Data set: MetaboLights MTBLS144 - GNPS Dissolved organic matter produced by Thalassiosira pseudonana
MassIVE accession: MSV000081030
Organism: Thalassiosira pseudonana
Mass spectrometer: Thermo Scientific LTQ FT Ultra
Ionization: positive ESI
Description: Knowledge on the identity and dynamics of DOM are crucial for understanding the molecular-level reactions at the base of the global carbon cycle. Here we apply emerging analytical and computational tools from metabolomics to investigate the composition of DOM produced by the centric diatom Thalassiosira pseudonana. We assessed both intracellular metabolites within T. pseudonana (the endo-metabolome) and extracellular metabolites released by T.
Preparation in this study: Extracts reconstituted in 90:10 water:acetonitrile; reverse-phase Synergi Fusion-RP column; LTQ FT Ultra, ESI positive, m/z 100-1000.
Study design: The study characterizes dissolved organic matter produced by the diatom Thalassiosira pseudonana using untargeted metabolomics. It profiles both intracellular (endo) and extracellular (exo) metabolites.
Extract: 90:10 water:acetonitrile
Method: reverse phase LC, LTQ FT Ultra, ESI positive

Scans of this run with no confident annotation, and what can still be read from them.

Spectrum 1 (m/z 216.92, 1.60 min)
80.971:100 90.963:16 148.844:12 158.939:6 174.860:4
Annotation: Reads as inorganic or metal-containing ion.

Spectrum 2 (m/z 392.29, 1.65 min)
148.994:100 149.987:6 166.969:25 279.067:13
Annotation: Reads as siloxane background ion. This scan alone may not settle the call.

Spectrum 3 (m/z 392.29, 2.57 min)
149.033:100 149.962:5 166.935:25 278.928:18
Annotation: Reads as siloxane background ion. This scan alone may not settle the call.

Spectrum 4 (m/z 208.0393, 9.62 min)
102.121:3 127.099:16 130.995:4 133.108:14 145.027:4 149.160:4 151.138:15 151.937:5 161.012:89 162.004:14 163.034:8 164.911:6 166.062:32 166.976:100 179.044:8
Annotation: Reads as inorganic or metal-containing ion. This scan alone may not settle the call.

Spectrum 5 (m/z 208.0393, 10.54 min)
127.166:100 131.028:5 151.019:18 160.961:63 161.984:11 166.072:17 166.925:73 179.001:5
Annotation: Reads as inorganic or metal-containing ion. This scan alone may not settle the call.

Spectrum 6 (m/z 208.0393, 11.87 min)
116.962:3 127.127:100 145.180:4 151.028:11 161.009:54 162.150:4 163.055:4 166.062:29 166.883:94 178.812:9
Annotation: Reads as inorganic or metal-containing ion. This scan alone may not settle the call.

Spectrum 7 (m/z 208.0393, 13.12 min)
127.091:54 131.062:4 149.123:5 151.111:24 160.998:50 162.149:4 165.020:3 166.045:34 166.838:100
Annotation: Reads as inorganic or metal-containing ion. This scan alone may not settle the call.

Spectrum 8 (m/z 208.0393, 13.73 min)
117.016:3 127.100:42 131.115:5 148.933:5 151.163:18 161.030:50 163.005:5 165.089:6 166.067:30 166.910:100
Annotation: Reads as inorganic or metal-containing ion. This scan alone may not settle the call.
